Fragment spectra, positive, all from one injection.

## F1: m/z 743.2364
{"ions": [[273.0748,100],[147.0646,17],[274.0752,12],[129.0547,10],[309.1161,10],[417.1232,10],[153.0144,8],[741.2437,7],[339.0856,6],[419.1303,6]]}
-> Tentative composition C33H43O19+. A better scan would help confirm this. Retention 2.3 min.
Peak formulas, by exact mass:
- 417.1232 C14H25O14+
- 339.0856 C19H15O6+
- 273.0748 C15H13O5+
- 147.0646 C6H11O4+
- 129.0547 C6H9O3+

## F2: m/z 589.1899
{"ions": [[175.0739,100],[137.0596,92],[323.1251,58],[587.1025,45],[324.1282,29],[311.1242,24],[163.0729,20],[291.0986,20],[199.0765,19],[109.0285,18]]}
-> Tentative composition C29H33O13+. A better scan would help confirm this. Retention 3.0 min.

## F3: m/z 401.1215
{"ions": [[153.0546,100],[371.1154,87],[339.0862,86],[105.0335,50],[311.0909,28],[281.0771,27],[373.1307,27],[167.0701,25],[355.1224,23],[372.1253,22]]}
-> Tentative composition C21H21O8+. A better scan would help confirm this. Retention 3.6 min.

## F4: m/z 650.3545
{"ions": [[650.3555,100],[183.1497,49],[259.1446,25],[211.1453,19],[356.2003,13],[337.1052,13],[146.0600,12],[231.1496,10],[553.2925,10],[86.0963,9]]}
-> Tentative composition C35H48N5O7+. Retention 3.2 min.
Peak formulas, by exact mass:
- 650.3555 C35H48N5O7+ precursor
- 356.2003 C25H26NO+
- 337.1052 C18H15N3O4+•
- 259.1446 C15H19N2O2+
- 231.1496 C14H19N2O+
- 183.1497 C10H19N2O+
- 146.0600 C9H8NO+
- 86.0963 C5H12N+

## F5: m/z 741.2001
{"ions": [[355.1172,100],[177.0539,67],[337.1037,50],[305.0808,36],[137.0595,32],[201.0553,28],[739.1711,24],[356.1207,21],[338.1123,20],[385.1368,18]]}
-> Tentative composition C34H38NaO17+. Retention 3.2 min.
Peak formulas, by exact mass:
- 355.1172 C20H19O6+
- 338.1123 C18H19NaO5+•
- 337.1037 C18H18NaO5+
- 305.0808 C19H13O4+
- 201.0553 C12H9O3+
- 177.0539 C10H9O3+
- 137.0595 C8H9O2+

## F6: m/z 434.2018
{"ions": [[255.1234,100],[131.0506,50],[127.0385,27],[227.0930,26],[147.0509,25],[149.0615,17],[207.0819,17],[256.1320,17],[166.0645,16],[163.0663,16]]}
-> Tentative composition C19H32NO10+. Retention 1.6 min.
Peak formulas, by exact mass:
- 256.1320 C16H18NO2+ loss of C3H14O8
- 255.1234 C13H19O5+ loss of C6H13NO5
- 227.0930 C14H13NO2+•
- 166.0645 C12H8N+
- 127.0385 C6H7O3+

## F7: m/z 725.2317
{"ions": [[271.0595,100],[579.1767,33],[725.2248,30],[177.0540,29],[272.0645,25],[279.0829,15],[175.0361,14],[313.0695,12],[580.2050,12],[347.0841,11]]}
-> Tentative composition C33H41O18+. A better scan would help confirm this. Retention 2.6 min.
Peak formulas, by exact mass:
- 725.2248 C33H41O18+ precursor
- 313.0695 C17H13O6+
- 271.0595 C15H11O5+
- 177.0540 C10H9O3+
Possible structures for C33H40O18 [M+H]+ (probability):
- Ligustroflavone, CC1OC(OCC2OC(Oc3cc(O)c4c(=O)cc(-c5ccc(O)cc5)oc4c3)C(OC3OC(C)C(O)C(O)C3O)C(O)C2O)C(O)C(O)C1O, p=10%
- not listed, p=90%

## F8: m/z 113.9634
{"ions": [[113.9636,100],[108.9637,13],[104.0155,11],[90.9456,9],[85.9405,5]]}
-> Likely inorganic or metal-containing ion. Retention 4.0 min.

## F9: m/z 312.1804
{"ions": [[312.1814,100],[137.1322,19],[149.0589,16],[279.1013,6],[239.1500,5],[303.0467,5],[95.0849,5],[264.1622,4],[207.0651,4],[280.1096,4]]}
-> Tentative composition C16H26NO5+. Retention 2.7 min.

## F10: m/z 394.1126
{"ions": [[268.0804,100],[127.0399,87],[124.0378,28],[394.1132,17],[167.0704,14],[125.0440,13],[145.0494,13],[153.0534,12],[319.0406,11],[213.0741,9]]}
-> Small ions: 167.0704 C9H11O3+, 145.0494 C6H9O4+. Formula: undetermined. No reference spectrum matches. Retention 1.5 min.

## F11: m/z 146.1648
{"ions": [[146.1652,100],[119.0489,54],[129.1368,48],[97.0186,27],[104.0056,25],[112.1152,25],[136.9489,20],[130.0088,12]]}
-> Tentative composition C7H20N3+. Retention 1.3 min.

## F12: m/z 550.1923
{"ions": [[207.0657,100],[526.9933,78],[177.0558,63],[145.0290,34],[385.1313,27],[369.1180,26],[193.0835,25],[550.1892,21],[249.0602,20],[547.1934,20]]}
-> Tentative composition C26H32NO12+. Retention 2.1 min.

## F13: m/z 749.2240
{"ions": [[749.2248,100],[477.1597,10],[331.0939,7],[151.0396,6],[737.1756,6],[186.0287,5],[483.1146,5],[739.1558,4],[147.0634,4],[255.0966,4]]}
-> Ion C33H42NaO18+, likely [M+Na]+ of C33H42O18; structure open. Another ion of the same compound would help confirm this. Retention 2.5 min.
Peak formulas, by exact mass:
- 749.2248 C33H42NaO18+ precursor
- 483.1146 C21H23O13+
- 477.1597 C20H29O13+
- 331.0939 C19H16NaO4+
- 186.0287 C9H7NaO3+•
- 151.0396 C8H7O3+

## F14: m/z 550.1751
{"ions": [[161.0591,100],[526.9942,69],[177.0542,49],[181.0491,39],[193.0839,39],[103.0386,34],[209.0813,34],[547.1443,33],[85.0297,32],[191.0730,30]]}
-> Small ions: 103.0386 C4H7O3+. Formula: undetermined. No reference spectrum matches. Retention 2.2 min.

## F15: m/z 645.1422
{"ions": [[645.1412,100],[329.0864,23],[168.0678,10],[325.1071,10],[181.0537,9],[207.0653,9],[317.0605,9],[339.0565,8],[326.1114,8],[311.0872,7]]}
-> Composition C28H30NaO16+; not identified further. Retention 3.0 min.

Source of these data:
Species: Citrus sinensis
Acquired on: maXis 4G
Study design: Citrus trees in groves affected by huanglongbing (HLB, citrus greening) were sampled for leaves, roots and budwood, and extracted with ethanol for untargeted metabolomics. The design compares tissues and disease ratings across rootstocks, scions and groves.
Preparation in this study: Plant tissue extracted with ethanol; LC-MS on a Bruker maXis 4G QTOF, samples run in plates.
Hlb disease rating: 4
Health: Sick
Strain: Ruby Red
Genotype: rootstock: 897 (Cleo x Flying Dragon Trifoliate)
Material: Budwood
Title: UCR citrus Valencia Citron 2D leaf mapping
